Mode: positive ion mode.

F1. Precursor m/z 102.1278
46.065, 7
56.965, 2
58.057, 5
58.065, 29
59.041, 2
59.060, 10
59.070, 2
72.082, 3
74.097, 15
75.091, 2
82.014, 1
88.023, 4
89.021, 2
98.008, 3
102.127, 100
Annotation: [M+H]+ of C6H15N; best candidate, uncertain: Triethylamine, CCN(CC)CC. A better scan would help confirm this. Retention time: 10.8 min.
Annotated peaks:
  46.065 C2H8N+ loss of C4H8
  58.065 C3H8N+ loss of C3H8
  74.097 C4H12N+ loss of C2H4
  102.127 C6H16N+ (precursor)
Possible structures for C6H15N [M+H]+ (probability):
  Triethylamine, CCN(CC)CC, p=0.63
  none of these, p=0.37

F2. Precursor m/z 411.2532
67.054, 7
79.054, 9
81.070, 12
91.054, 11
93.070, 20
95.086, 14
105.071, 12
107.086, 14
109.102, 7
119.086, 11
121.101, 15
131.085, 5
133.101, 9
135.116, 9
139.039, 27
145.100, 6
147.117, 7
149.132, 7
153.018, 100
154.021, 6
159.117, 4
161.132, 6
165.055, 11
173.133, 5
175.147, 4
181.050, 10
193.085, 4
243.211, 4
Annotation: Tentatively CCC=CCC=CCC=CCC=CCC=CCCCC(=O)c1c(O)cc(O)cc1O or a related isomer (C26H34O4, [M+H]+). Retention time: 10.8 min.
Annotated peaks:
  67.054 C5H7+
  79.054 C6H7+
  81.070 C6H9+
  91.054 C7H7+
  93.070 C7H9+
  95.086 C7H11+
  105.071 C8H9+
  107.086 C8H11+
  109.102 C8H13+
  119.086 C9H11+
  121.101 C9H13+
  131.085 C10H11+
  133.101 C10H13+
  135.116 C10H15+
  139.039 C7H7O3+
  145.100 C11H13+
  147.117 C11H15+
  149.132 C11H17+
  153.018 C7H5O4+
  161.132 C12H17+
  165.055 C9H9O3+
  173.133 C13H17+
  175.147 C13H19+
  181.050 C9H9O4+
Possible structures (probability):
  CCC=CCC=CCC=CCC=CCC=CCCCC(=O)c1c(O)cc(O)cc1O as [M+H]+, p=0.31
  CCCC(O)CC=CCC=CCC=CCC=CCCCC(=O)c1c(O)cc(O)cc1O as [M+H-H2O]+, p=0.03
  none of these, p=0.66

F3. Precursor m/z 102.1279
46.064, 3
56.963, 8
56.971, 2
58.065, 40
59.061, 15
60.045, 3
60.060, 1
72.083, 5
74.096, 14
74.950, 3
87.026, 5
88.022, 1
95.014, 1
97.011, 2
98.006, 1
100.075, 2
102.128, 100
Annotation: [M+H]+ of C6H15N; best candidate, uncertain: Triethylamine, CCN(CC)CC. Likely class: Organonitrogen compounds. A better scan would help confirm this. Retention time: 10.8 min.
Annotated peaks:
  46.064 C2H8N+ loss of C4H8
  58.065 C3H8N+ loss of C3H8
  74.096 C4H12N+ loss of C2H4
  102.128 C6H16N+ (precursor)
Possible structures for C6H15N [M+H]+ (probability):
  Triethylamine, CCN(CC)CC, p=0.63
  none of these, p=0.37

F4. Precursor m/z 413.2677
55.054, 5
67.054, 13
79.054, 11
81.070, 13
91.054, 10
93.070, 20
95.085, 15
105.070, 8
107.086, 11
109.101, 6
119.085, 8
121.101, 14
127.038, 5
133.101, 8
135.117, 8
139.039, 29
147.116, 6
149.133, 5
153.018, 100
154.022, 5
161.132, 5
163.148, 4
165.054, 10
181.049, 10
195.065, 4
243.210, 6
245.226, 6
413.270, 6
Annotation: Tentatively Moniliferanone B, CCCCCC=CCC=CCC=CCC=CCCCC(=O)c1c(O)cc(O)cc1O or a related isomer (C26H36O4, [M+H]+). Retention time: 10.8 min.
Annotated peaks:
  55.054 C4H7+
  67.054 C5H7+
  79.054 C6H7+
  81.070 C6H9+
  91.054 C7H7+
  93.070 C7H9+
  95.085 C7H11+
  105.070 C8H9+
  107.086 C8H11+
  109.101 C8H13+
  119.085 C9H11+
  121.101 C9H13+
  127.038 C6H7O3+
  133.101 C10H13+
  135.117 C10H15+
  139.039 C7H7O3+
  147.116 C11H15+
  149.133 C11H17+
  153.018 C7H5O4+
  161.132 C12H17+
  163.148 C12H19+
  165.054 C9H9O3+
  181.049 C9H9O4+
  243.210 C18H27+ loss of C8H10O4
  245.226 C18H29+ loss of C8H8O4
  413.270 C26H37O4+ (precursor)
Possible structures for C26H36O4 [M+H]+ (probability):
  Moniliferanone B, CCCCCC=CCC=CCC=CCC=CCCCC(=O)c1c(O)cc(O)cc1O, p=0.62
  none of these, p=0.38

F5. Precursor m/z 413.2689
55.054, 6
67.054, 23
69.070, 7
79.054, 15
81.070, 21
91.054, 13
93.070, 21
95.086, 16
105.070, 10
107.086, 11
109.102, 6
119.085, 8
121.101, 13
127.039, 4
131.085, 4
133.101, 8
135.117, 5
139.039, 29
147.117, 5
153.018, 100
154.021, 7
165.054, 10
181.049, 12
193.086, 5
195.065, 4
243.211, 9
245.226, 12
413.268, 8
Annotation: Tentatively Moniliferanone B, CCCCCC=CCC=CCC=CCC=CCCCC(=O)c1c(O)cc(O)cc1O or a related isomer (C26H36O4, [M+H]+). Retention time: 10.8 min.
Annotated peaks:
  55.054 C4H7+
  67.054 C5H7+
  69.070 C5H9+
  79.054 C6H7+
  81.070 C6H9+
  91.054 C7H7+
  93.070 C7H9+
  95.086 C7H11+
  105.070 C8H9+
  107.086 C8H11+
  109.102 C8H13+
  119.085 C9H11+
  121.101 C9H13+
  131.085 C10H11+
  133.101 C10H13+
  135.117 C10H15+
  139.039 C7H7O3+
  147.117 C11H15+
  153.018 C7H5O4+
  165.054 C9H9O3+
  181.049 C9H9O4+
  193.086 C11H13O3+
  195.065 C10H11O4+
  243.211 C18H27+ loss of C8H10O4
  245.226 C18H29+ loss of C8H8O4
  413.268 C26H37O4+ (precursor)
Possible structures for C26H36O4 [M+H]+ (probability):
  Moniliferanone B, CCCCCC=CCC=CCC=CCC=CCCCC(=O)c1c(O)cc(O)cc1O, p=0.62
  none of these, p=0.38

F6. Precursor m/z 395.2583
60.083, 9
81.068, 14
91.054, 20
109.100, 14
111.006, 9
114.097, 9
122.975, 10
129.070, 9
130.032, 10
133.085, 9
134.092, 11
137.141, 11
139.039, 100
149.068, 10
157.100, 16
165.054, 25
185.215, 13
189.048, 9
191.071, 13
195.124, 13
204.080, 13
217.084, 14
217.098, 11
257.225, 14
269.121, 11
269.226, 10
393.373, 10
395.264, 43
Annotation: Tentative composition C26H35O3+. Another ion of the same compound would help confirm this. Retention time: 10.9 min.
Annotated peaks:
  91.054 C7H7+
  129.070 C10H9+
  139.039 C7H7O3+
  165.054 C9H9O3+
  191.071 C11H11O3+
  257.225 C19H29+ loss of C7H6O3
  269.226 C20H29+ loss of C6H6O3

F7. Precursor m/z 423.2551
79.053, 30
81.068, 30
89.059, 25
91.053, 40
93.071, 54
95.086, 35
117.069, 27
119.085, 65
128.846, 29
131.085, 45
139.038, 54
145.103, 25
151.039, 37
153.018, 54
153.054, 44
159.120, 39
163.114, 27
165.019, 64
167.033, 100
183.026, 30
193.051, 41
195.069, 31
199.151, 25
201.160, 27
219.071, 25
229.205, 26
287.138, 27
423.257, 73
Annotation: By mass alone: 131.085 C10H11+, 119.085 C9H11+, 117.069 C9H9+, 93.071 C7H9+, 79.053 C6H7+. Formula candidates: C24H39O4S+ 0.20. Retention time: 10.9 min.

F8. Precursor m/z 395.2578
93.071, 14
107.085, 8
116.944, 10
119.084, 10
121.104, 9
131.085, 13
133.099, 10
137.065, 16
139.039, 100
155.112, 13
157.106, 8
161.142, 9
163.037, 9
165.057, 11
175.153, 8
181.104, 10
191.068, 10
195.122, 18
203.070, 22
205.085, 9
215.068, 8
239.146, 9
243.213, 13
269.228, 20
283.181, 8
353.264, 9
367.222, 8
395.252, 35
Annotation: Tentative composition C26H35O3+. Another ion of the same compound would help confirm this. Retention time: 10.9 min.
Annotated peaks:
  107.085 C8H11+
  131.085 C10H11+
  139.039 C7H7O3+
  203.070 C12H11O3+ loss of C14H24
  205.085 C12H13O3+ loss of C14H22

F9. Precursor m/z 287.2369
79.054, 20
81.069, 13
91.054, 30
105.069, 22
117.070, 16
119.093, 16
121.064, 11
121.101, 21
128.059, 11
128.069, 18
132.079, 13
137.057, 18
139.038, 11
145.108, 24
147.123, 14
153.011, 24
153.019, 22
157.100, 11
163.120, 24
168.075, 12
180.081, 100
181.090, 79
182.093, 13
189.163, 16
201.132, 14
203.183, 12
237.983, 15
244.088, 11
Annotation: The ion is C20H31O+. A better scan would help confirm this. Much of the strong signal is not assigned to this ion. Retention time: 10.9 min.

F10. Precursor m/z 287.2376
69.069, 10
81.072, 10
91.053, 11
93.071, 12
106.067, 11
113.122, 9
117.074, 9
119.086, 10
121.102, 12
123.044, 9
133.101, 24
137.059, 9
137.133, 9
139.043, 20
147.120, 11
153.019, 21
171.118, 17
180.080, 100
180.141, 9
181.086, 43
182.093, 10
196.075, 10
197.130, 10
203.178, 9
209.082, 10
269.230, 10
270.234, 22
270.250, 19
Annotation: The ion is C20H31O+. A better scan would help confirm this. Much of the strong signal is not assigned to this ion. Retention time: 10.9 min.

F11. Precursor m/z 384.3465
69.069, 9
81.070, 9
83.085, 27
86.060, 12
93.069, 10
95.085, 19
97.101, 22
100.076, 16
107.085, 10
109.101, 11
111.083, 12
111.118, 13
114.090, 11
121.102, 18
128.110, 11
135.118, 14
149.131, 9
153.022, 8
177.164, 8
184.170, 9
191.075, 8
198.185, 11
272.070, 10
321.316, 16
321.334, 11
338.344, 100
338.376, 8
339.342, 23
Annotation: Ion C23H46NO3+, likely [M+H]+ of C23H45NO3; structure open. Retention time: 10.9 min.

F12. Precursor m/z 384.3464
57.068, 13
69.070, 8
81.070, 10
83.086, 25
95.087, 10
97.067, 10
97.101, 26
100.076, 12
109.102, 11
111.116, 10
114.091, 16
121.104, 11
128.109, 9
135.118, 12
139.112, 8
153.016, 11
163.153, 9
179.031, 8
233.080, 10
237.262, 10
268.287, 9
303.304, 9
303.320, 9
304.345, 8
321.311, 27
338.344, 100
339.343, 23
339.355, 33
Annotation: The ion is C23H46NO3+. Retention time: 10.9 min.

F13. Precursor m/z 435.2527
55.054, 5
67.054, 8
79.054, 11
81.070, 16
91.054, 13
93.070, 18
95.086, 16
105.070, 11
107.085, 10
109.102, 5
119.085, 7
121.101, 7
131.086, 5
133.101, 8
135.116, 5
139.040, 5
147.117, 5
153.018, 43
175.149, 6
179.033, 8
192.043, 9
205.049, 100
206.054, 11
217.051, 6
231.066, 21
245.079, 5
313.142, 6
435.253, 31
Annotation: Tentative composition C28H35O4+. Retention time: 11.0 min.
Annotated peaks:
  55.054 C4H7+
  67.054 C5H7+
  79.054 C6H7+
  81.070 C6H9+
  91.054 C7H7+
  93.070 C7H9+
  95.086 C7H11+
  105.070 C8H9+
  107.085 C8H11+
  109.102 C8H13+
  119.085 C9H11+
  121.101 C9H13+
  131.086 C10H11+
  133.101 C10H13+
  135.116 C10H15+
  147.117 C11H15+
  153.018 C7H5O4+
  175.149 C13H19+
  179.033 C9H7O4+
  205.049 C11H9O4+
  217.051 C12H9O4+
  231.066 C13H11O4+
  313.142 C19H21O4+ loss of C9H14
  435.253 C28H35O4+ (precursor)
Possible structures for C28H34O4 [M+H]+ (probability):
  CCC=CCC=CCC=CCC=CCC=CCCCc1cc(=O)c2c(O)cc(O)cc2o1, p=0.17
  none of these, p=0.83

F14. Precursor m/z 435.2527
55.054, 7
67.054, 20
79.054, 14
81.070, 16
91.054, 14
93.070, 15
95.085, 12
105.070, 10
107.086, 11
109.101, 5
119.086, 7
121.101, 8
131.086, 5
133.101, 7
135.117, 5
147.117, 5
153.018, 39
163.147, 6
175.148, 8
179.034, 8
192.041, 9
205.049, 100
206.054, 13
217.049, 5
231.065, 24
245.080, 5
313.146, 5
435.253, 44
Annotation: Tentative composition C28H35O4+. Retention time: 11.0 min.
Annotated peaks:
  55.054 C4H7+
  67.054 C5H7+
  79.054 C6H7+
  81.070 C6H9+
  91.054 C7H7+
  93.070 C7H9+
  95.085 C7H11+
  105.070 C8H9+
  107.086 C8H11+
  109.101 C8H13+
  119.086 C9H11+
  121.101 C9H13+
  131.086 C10H11+
  133.101 C10H13+
  135.117 C10H15+
  147.117 C11H15+
  153.018 C7H5O4+
  163.147 C12H19+
  175.148 C13H19+
  179.034 C9H7O4+
  205.049 C11H9O4+
  217.049 C12H9O4+
  231.065 C13H11O4+
  245.080 C14H13O4+ loss of C14H22
  435.253 C28H35O4+ (precursor)
Possible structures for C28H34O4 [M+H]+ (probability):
  CCC=CCC=CCC=CCC=CCC=CCCCc1cc(=O)c2c(O)cc(O)cc2o1, p=0.17
  none of these, p=0.83

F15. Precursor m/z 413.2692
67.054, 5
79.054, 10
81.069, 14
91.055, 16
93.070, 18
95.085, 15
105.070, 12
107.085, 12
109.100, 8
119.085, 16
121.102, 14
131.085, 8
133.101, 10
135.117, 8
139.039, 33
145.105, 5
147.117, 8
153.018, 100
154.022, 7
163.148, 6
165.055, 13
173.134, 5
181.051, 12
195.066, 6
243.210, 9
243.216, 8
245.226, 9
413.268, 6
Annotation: Tentatively Moniliferanone B, CCCCCC=CCC=CCC=CCC=CCCCC(=O)c1c(O)cc(O)cc1O or a related isomer (C26H36O4, [M+H]+). Retention time: 11.0 min.
Annotated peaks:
  67.054 C5H7+
  79.054 C6H7+
  81.069 C6H9+
  91.055 C7H7+
  93.070 C7H9+
  95.085 C7H11+
  105.070 C8H9+
  107.085 C8H11+
  109.100 C8H13+
  119.085 C9H11+
  121.102 C9H13+
  131.085 C10H11+
  133.101 C10H13+
  135.117 C10H15+
  139.039 C7H7O3+
  147.117 C11H15+
  153.018 C7H5O4+
  163.148 C12H19+
  165.055 C9H9O3+
  195.066 C10H11O4+
  243.210 C18H27+ loss of C8H10O4
  245.226 C18H29+ loss of C8H8O4
  413.268 C26H37O4+ (precursor)
Possible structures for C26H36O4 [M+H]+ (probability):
  Moniliferanone B, CCCCCC=CCC=CCC=CCC=CCCCC(=O)c1c(O)cc(O)cc1O, p=0.62
  none of these, p=0.38

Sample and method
Source: Dictyotales
Mass spectrometer: UHPLC-ESI-MS qTof
Preparation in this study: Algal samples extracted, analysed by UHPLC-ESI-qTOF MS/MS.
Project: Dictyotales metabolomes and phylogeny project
